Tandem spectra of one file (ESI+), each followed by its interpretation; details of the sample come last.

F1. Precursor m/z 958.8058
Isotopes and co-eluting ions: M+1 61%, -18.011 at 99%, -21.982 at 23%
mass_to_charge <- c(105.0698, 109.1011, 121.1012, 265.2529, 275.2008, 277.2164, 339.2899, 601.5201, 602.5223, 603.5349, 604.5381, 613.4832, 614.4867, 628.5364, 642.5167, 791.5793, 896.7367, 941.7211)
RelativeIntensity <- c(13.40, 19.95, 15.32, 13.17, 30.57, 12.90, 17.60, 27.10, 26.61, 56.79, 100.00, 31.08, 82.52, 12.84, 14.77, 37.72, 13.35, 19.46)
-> Best ion formula, uncertain: C59H108NO8+. This scan alone may not settle the call. Elutes at 10.3 min. CE 35.

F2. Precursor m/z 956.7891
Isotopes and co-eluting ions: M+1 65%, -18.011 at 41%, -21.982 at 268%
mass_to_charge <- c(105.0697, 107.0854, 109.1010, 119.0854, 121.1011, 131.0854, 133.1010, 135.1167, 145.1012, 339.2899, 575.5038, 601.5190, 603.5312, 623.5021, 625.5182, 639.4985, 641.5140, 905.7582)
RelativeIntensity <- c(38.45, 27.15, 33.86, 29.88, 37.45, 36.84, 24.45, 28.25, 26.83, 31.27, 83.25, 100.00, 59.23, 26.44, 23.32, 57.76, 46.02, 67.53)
label <- c("C8H9+", "C8H11+", "C8H13+", "C9H11+", "C9H13+", "C10H11+", "C10H13+", "C10H15+", "C11H13+", "C21H39O3+", "C37H67O4+", "C39H69O4+", "C37H72NaO4+", "C39H68NaO4+", "C39H70NaO4+", NA, NA, NA)
-> Best ion formula, uncertain: C57H107NNaO8+. This ion alone may not settle the call. Confidence 0.80. Elutes at 10.3 min. CE 35.

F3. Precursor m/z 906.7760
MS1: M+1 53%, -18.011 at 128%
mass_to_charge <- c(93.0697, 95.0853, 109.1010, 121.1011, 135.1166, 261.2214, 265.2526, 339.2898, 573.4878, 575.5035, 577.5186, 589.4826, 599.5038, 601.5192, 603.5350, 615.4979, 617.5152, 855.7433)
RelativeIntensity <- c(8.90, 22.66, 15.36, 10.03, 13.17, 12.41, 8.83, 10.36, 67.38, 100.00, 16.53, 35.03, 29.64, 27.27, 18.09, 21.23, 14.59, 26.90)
label <- c("C7H9+", "C7H11+", "C8H13+", "C9H13+", "C10H15+", "C18H29O+", "C18H33O+", "C21H39O3+", "C37H65O4+", "C37H67O4+", "C37H69O4+", "C37H65O5+", NA, "C39H69O4+", "C39H71O4+", NA, "C39H69O5+", NA)
-> Best ion formula, uncertain: C55H104NO8+. Elutes at 10.3 min. CE 35.

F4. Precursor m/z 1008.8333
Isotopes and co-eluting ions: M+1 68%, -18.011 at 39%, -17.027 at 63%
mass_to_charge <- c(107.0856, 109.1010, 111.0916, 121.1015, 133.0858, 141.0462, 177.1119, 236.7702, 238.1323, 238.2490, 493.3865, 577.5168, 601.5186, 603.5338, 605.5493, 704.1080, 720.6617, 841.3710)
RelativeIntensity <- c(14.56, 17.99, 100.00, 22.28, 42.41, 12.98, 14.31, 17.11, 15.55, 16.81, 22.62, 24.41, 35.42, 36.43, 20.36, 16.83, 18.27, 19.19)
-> Low-mass fragments fit 133.0858 C6H13O3+, 121.1015 C9H13+, 111.0916 C6H11N2+, 109.1010 C8H13+, 107.0856 C8H11+. Commonly read as 133.0858 (polyethylene glycol unit), though other structures fit. Elutes at 10.3 min. CE 35.

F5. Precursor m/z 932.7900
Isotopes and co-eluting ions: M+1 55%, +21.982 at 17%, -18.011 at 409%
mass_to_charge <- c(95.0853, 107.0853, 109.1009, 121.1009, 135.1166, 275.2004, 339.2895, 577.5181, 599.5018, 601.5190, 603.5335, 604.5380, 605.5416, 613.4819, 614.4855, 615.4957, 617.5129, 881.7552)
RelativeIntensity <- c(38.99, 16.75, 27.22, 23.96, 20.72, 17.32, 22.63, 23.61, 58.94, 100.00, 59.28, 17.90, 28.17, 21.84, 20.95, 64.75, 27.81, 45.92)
label <- c("C7H11+", "C8H11+", "C8H13+", "C9H13+", "C10H15+", "C18H27O2+", "C21H39O3+", "C37H69O4+", "C39H67O4+", "C39H69O4+", "C39H71O4+", NA, NA, NA, NA, "C39H67O5+", "C39H69O5+", NA)
-> Ion C57H106NO8+, likely [M+NH4]+ of C57H102O8; structure open. Class: Glycerolipids. Confidence 0.93. Elutes at 10.2 min. CE 35.

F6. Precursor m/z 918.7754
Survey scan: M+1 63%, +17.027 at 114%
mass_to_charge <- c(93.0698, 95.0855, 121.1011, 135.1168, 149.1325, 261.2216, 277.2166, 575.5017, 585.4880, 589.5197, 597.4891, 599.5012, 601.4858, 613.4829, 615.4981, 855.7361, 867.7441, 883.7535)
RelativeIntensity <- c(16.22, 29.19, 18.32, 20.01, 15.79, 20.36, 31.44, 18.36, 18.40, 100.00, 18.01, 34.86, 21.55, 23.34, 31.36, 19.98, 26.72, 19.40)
label <- c("C7H9+", "C7H11+", "C9H13+", "C10H15+", "C11H17+", "C18H29O+", "C18H29O2+", "C37H67O4+", "C38H65O4+", "C38H69O4+", NA, "C39H67O4+", NA, NA, "C39H67O5+", NA, NA, NA)
-> Best ion formula, uncertain: C56H104NO8+. Elutes at 10.3 min. CE 35.

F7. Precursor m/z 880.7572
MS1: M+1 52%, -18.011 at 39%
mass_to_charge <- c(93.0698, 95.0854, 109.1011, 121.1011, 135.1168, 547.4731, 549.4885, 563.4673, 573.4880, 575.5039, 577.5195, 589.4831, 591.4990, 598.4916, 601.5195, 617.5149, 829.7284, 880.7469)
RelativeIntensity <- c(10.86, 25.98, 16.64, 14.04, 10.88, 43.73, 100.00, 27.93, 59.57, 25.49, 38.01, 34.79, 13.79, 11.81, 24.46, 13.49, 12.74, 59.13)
label <- c("C7H9+", "C7H11+", "C8H13+", "C9H13+", "C10H15+", "C35H63O4+", "C35H65O4+", "C35H63O5+", NA, "C37H67O4+", "C37H69O4+", NA, "C37H67O5+", NA, NA, NA, NA, NA)
-> Ion C53H102NO8+, likely [M+NH4]+ of C53H98O8; structure open. Class: Glycerolipids. Confidence 0.92. Elutes at 10.3 min. CE 35.

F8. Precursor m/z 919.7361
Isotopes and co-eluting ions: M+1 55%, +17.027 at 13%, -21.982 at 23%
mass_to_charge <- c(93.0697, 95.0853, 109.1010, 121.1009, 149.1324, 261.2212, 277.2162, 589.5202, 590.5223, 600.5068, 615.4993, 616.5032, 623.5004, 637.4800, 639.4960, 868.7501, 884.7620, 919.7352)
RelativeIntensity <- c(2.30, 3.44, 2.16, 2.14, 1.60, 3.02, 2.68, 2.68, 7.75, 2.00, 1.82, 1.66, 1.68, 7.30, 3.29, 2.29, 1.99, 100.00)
label <- c("C7H9+", "C7H11+", "C8H13+", "C9H13+", "C11H17+", "C18H29O+", "C18H29O2+", "C38H69O4+", NA, NA, "C39H67O5+", NA, "C39H68NaO4+", NA, NA, "C56H100O6+•", NA, "precursor")
-> Best ion formula, uncertain: C57H100NaO7+. Elutes at 10.3 min. CE 35.

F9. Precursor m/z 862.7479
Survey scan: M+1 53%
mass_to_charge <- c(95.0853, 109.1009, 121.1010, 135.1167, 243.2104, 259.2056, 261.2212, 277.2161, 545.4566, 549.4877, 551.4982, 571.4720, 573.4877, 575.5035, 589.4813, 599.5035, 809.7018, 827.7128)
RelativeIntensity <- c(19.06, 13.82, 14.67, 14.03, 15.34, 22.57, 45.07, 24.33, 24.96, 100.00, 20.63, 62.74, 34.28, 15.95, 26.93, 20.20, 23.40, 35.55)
label <- c("C7H11+", "C8H13+", "C9H13+", "C10H15+", "C18H27+", "C18H27O+", "C18H29O+", "C18H29O2+", "C35H61O4+", "C35H65O4+", NA, NA, "C37H65O4+", "C37H67O4+", "C37H65O5+", NA, "C53H93O5+ loss of 2 H2O + NH3", "C53H95O6+ loss of H2O + NH3")
-> Ion C53H100NO7+, likely [M+NH4]+ of C53H96O7; structure open. Class: Glycerolipids. Confidence 0.95. Elutes at 10.2 min. CE 35.

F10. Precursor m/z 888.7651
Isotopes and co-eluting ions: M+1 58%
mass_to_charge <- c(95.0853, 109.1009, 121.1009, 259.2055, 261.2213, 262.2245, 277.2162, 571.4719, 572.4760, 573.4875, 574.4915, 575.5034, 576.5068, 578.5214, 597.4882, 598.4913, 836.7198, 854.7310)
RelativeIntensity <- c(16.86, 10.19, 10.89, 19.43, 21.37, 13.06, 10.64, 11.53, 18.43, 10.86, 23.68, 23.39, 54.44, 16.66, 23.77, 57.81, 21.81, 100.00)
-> Composition C55H102NO7+; not identified further. Elutes at 10.3 min. CE 35.

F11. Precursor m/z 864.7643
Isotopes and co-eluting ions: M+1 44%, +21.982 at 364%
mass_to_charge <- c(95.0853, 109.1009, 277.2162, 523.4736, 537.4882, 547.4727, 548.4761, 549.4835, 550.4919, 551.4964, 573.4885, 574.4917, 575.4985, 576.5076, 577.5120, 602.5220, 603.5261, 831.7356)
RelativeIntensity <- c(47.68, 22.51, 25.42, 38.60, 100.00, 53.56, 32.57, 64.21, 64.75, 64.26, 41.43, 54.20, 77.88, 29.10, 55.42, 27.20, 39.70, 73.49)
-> Best ion formula, uncertain: C53H102NO7+. Elutes at 10.3 min. CE 35.

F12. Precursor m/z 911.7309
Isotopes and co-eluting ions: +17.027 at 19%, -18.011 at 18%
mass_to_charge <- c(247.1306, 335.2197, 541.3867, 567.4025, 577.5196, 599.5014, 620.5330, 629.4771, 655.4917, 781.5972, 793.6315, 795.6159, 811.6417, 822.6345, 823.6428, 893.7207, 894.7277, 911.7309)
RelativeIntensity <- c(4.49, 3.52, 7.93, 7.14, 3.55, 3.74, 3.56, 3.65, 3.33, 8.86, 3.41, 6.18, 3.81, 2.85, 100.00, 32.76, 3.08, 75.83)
label <- c("C13H20NaO3+", NA, "C32H54NaO5+", "C34H56NaO5+", NA, NA, NA, NA, NA, "C47H82NaO7+", NA, NA, NA, NA, "C50H88NaO7+ loss of C5H12O", "C55H98NaO7+ loss of H2O", NA, "precursor")
-> Best ion formula, uncertain: C55H100NaO8+. Elutes at 10.3 min. CE 35.

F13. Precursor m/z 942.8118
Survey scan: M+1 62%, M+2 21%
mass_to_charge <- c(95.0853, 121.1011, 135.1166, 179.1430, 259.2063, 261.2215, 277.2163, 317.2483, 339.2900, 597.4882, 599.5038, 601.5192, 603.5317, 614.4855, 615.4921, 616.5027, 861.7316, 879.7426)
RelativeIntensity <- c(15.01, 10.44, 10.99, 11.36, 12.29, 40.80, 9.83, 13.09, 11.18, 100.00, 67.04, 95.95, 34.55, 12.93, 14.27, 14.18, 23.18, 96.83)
label <- c("C7H11+", "C9H13+", "C10H15+", "C12H19O+", "C18H27O+", "C18H29O+", "C18H29O2+", "C21H33O2+", "C21H39O3+", "C39H65O4+", "C39H67O4+", "C39H69O4+", NA, NA, NA, NA, "C57H97O5+ loss of C2H11NO2", "C57H99O6+ loss of C2H9NO")
-> Ion C59H108NO7+, likely [M+NH4]+ of C59H104O7; structure open. Confidence 0.81. Elutes at 10.3 min. CE 35.

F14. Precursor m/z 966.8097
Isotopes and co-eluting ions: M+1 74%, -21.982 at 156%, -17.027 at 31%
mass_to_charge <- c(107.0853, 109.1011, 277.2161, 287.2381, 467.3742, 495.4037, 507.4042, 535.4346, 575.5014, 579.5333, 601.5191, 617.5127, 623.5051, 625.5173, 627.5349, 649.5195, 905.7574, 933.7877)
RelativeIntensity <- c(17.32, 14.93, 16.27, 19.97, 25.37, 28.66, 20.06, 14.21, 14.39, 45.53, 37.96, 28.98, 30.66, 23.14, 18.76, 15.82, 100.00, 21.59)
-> Low-mass fragments fit 109.1011 C8H13+, 107.0853 C8H11+. Elutes at 10.3 min. CE 35.

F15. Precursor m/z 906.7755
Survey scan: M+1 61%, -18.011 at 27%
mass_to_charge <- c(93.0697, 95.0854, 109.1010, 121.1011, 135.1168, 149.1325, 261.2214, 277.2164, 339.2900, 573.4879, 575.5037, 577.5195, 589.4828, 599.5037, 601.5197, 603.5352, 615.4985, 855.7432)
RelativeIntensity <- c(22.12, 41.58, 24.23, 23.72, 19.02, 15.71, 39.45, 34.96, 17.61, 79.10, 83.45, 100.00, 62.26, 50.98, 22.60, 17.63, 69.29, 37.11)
label <- c("C7H9+", "C7H11+", "C8H13+", "C9H13+", "C10H15+", "C11H17+", "C18H29O+", "C18H29O2+", "C21H39O3+", "C37H65O4+", "C37H67O4+", "C37H69O4+", "C37H65O5+", NA, "C39H69O4+", "C39H71O4+", NA, NA)
-> Best ion formula, uncertain: C55H104NO8+. Elutes at 10.3 min. CE 35.

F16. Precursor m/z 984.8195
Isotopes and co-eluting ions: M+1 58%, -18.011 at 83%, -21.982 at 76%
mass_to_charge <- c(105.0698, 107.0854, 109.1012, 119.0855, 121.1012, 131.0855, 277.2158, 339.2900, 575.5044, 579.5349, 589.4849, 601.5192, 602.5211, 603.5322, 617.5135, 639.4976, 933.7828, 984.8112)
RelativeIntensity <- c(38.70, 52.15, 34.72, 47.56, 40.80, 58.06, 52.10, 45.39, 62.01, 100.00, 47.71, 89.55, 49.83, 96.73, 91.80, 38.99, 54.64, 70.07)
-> Low-mass fragments fit 131.0855 C10H11+, 121.1012 C9H13+, 119.0855 C9H11+, 109.1012 C8H13+, 107.0854 C8H11+, 105.0698 C8H9+. Elutes at 10.3 min. CE 35.

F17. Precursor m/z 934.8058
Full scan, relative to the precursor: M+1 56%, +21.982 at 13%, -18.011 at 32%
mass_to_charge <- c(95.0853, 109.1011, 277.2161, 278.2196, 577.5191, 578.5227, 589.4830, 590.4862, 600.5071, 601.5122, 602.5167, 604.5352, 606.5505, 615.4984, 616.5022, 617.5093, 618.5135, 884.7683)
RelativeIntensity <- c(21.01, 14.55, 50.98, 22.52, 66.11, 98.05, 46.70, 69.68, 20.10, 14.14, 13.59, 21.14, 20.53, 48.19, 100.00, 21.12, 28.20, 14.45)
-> Best ion formula, uncertain: C57H108NO8+. Elutes at 10.3 min. CE 35.

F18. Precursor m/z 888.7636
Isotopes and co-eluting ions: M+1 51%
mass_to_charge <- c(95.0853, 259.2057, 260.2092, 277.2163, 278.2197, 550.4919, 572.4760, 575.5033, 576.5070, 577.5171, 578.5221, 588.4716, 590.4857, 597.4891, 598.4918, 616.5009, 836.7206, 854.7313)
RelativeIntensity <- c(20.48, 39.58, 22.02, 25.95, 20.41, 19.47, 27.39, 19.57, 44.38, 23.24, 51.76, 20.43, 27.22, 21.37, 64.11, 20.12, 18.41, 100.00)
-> Composition C55H102NO7+; not identified further. Elutes at 10.3 min. CE 35.

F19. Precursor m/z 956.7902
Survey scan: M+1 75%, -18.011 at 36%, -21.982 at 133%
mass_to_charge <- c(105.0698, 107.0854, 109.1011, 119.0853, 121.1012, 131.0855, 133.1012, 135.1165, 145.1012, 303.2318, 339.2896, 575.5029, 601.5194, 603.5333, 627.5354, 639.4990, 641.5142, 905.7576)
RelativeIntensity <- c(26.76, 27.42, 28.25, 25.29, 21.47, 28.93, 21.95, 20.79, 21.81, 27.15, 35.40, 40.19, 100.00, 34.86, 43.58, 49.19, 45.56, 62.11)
label <- c("C8H9+", "C8H11+", "C8H13+", "C9H11+", "C9H13+", "C10H11+", "C10H13+", "C10H15+", "C11H13+", "C20H31O2+", "C21H39O3+", "C37H67O4+", "C39H69O4+", "C39H71O4+", "C41H71O4+", "C41H67O5+", "C41H69O5+", NA)
-> Ion C59H106NO8+, likely [M+NH4]+ of C59H102O8; structure open. Confidence 0.73. Elutes at 10.3 min. CE 35.

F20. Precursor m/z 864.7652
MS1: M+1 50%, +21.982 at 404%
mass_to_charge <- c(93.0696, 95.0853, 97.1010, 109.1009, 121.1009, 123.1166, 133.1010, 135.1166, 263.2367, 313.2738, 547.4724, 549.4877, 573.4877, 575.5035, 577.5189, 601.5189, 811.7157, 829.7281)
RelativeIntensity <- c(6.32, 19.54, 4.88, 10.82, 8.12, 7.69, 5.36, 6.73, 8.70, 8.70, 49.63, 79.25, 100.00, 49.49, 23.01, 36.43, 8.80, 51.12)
label <- c("C7H9+", "C7H11+", "C7H13+", "C8H13+", "C9H13+", "C9H15+", "C10H13+", "C10H15+", "C18H31O+", "C19H37O3+", "C35H63O4+", "C35H65O4+", NA, "C37H67O4+", "C37H69O4+", NA, "C53H95O5+ loss of 2 H2O + NH3", "C53H97O6+ loss of H2O + NH3")
-> Composition C53H102NO7+; not identified further. Class: Glycerolipids. Confidence 0.96. Elutes at 10.3 min. CE 35.

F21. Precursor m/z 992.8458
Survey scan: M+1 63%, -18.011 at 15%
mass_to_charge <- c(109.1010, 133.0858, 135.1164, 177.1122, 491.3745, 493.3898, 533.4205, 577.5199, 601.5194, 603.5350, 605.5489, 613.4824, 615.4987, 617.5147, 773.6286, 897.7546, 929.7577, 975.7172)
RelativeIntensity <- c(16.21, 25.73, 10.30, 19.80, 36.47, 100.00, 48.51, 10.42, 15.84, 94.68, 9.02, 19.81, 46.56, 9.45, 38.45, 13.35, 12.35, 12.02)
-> Low-mass fragments fit 135.1164 C10H15+, 133.0858 C6H13O3+, 109.1010 C8H13+. Commonly read as 133.0858 (polyethylene glycol unit), though other structures fit. Elutes at 10.3 min. CE 35.

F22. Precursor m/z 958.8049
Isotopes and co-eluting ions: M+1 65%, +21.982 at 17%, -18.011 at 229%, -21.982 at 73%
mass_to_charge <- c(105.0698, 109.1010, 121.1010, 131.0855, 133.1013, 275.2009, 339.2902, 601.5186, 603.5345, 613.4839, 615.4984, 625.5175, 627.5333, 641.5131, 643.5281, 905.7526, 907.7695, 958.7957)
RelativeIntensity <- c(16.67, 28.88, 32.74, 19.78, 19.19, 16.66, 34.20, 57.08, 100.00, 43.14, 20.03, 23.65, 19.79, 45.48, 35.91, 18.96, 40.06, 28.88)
label <- c("C8H9+", "C8H13+", "C9H13+", "C10H11+", "C10H13+", "C18H27O2+", "C21H39O3+", "C39H69O4+", "C39H71O4+", "C39H65O5+", "C39H67O5+", "C41H69O4+", "C41H71O4+", "C41H69O5+", "C41H71O5+", NA, NA, "precursor")
-> Ion C59H108NO8+, likely [M+NH4]+ of C59H104O8; structure open. This scan alone may not settle the call. Confidence 0.81. Elutes at 10.3 min. CE 35.

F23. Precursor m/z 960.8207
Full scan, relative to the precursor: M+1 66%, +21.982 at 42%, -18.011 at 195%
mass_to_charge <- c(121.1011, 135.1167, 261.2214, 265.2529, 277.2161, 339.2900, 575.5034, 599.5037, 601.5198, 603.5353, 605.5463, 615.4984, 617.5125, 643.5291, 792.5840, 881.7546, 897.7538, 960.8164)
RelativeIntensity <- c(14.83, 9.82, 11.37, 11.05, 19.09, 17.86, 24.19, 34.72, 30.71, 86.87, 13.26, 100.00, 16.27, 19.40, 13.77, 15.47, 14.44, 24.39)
label <- c("C9H13+", "C10H15+", "C18H29O+", "C18H33O+", "C18H29O2+", "C21H39O3+", "C37H67O4+", "C39H67O4+", "C39H69O4+", "C39H71O4+", NA, "C39H67O5+", "C39H69O5+", "C41H71O5+", NA, NA, "C57H101O7+ loss of C2H9NO", "precursor")
-> Best ion formula, uncertain: C59H110NO8+. Elutes at 10.3 min. CE 35.

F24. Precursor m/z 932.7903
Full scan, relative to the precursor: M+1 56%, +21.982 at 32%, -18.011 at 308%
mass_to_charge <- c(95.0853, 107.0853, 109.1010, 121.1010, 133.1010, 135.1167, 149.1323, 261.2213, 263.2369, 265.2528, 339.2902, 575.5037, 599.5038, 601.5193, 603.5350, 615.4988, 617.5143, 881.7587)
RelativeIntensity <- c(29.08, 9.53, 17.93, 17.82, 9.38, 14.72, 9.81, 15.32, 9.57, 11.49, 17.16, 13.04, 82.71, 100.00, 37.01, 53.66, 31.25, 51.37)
label <- c("C7H11+", "C8H11+", "C8H13+", "C9H13+", "C10H13+", "C10H15+", "C11H17+", "C18H29O+", "C18H31O+", "C18H33O+", "C21H39O3+", "C37H67O4+", "C39H67O4+", "C39H69O4+", "C39H71O4+", "C39H67O5+", "C39H69O5+", NA)
-> Ion C57H106NO8+, likely [M+NH4]+ of C57H102O8; structure open. Confidence 0.95. Elutes at 10.3 min. CE 35.

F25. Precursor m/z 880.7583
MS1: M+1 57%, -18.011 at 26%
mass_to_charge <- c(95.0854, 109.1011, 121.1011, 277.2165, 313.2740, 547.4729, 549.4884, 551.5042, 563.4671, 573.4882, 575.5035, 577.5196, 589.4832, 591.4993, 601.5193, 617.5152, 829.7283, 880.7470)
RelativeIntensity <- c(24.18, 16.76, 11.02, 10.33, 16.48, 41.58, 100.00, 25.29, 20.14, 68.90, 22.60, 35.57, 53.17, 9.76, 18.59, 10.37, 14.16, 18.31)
label <- c("C7H11+", "C8H13+", "C9H13+", "C18H29O2+", "C19H37O3+", "C35H63O4+", "C35H65O4+", "C35H67O4+", "C35H63O5+", NA, "C37H67O4+", "C37H69O4+", NA, "C37H67O5+", NA, NA, NA, NA)
-> Best ion formula, uncertain: C53H102NO8+. Elutes at 10.3 min. CE 35.

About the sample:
Source: Homo sapiens
Mass spectrometer: Obitrap ID-X Tribrid
Clinical group: deceased body donor
Method: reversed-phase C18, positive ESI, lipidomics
Decomposition stage: Fresh
Material: tibial bone
Time: 2-10 days (fresh, pre-placement)
Title: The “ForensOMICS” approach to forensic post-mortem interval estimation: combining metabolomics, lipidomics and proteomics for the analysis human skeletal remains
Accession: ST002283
